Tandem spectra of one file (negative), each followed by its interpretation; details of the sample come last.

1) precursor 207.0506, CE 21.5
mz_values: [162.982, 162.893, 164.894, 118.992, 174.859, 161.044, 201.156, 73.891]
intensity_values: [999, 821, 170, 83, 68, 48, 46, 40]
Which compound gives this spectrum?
Reads as inorganic or metal-containing ion. The spectrum may be mixed. tR 40.5 min.

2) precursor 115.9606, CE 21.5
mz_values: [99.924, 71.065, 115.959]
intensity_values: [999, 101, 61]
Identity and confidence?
Reads as inorganic or metal-containing ion. A better scan would help confirm this. The spectrum may be mixed. tR 40.5 min.

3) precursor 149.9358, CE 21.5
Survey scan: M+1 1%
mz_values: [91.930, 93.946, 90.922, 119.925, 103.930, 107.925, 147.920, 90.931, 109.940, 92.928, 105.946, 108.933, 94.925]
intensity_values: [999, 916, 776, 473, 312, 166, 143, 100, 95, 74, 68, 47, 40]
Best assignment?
Reads as inorganic or metal-containing ion. tR 40.5 min.

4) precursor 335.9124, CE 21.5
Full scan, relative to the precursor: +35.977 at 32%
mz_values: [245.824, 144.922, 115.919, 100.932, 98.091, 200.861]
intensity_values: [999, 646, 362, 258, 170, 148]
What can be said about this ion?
Reads as inorganic or metal-containing ion. tR 40.5 min.

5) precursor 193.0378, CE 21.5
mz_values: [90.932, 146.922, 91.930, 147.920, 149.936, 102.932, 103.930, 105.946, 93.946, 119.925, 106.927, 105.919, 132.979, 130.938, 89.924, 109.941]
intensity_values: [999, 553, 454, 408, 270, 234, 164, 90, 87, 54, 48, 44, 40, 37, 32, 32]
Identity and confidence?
Reads as inorganic or metal-containing ion. The spectrum may be mixed. tR 40.5 min.

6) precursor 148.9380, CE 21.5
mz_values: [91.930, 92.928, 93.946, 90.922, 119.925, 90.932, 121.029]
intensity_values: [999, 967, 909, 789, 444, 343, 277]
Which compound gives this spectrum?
Reads as inorganic or metal-containing ion. The spectrum may be mixed. tR 40.5 min.

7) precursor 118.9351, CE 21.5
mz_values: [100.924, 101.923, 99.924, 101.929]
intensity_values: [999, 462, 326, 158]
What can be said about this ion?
Reads as inorganic or metal-containing ion. A better scan would help confirm this. The spectrum may be mixed. tR 40.5 min.

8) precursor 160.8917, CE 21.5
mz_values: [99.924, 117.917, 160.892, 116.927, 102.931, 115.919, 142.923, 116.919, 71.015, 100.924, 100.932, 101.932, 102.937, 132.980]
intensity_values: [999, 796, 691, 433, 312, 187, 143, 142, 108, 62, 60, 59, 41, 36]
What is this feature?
Reads as inorganic or metal-containing ion. The spectrum may be mixed. tR 40.5 min.

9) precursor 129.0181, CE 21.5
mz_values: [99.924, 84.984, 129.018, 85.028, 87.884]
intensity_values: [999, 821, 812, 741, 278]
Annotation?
Reads as inorganic or metal-containing ion. A better scan would help confirm this. The spectrum may be mixed. tR 40.5 min.

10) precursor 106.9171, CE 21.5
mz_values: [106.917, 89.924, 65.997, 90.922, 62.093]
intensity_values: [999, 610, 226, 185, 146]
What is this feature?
Reads as inorganic or metal-containing ion. A better scan would help confirm this. tR 40.5 min.

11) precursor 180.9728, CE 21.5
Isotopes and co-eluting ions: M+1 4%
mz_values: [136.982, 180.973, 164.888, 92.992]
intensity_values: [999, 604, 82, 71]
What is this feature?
Reads as inorganic or metal-containing ion. tR 40.5 min.

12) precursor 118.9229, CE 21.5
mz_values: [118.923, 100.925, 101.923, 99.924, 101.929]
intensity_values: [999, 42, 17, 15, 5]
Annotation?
Reads as inorganic or metal-containing ion. tR 40.5 min.

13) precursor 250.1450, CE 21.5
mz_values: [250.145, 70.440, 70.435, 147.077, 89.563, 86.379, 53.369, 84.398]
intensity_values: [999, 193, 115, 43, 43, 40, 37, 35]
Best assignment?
Reads as inorganic or metal-containing ion. A better scan would help confirm this. tR 40.5 min.

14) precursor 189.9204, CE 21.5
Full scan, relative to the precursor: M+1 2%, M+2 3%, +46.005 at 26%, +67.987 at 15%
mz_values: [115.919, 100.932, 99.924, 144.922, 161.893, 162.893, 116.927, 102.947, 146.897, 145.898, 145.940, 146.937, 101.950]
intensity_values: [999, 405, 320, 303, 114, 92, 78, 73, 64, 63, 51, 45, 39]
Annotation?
Reads as inorganic or metal-containing ion. tR 40.5 min.

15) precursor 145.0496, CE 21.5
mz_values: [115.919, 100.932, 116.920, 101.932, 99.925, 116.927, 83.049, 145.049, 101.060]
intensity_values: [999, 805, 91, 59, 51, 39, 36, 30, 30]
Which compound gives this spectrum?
Reads as inorganic or metal-containing ion. The spectrum may be mixed. tR 40.5 min.

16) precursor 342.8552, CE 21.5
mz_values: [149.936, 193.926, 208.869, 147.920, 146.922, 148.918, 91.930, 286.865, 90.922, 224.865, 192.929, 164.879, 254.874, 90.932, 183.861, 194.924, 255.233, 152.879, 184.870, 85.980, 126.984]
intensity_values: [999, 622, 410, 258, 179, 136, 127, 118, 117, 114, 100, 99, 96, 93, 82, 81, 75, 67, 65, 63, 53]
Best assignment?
Reads as inorganic or metal-containing ion. tR 40.4 min.

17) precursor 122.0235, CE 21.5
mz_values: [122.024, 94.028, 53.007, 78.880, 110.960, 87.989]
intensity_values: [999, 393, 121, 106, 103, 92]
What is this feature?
Reads as inorganic or metal-containing ion. A better scan would help confirm this. tR 40.5 min.

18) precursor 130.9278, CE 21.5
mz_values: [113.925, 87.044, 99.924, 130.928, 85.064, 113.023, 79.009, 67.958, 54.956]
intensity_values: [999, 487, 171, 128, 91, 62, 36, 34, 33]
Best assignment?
Reads as inorganic or metal-containing ion. tR 40.5 min.

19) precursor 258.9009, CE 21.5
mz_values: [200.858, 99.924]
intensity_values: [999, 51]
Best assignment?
Reads as inorganic or metal-containing ion. A better scan would help confirm this. tR 40.5 min.

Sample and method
Species: Solanum lycopersicum
Instrument: Thermo Q Exactive Plus Orbitrap
Run details: extract: isopropanol/chloroform/methanol lipid extraction; method: C30 reversed phase, negative mode; treatment: hypoxia (48 h waterlogging); material: roots; strain: Moneymaker
Study: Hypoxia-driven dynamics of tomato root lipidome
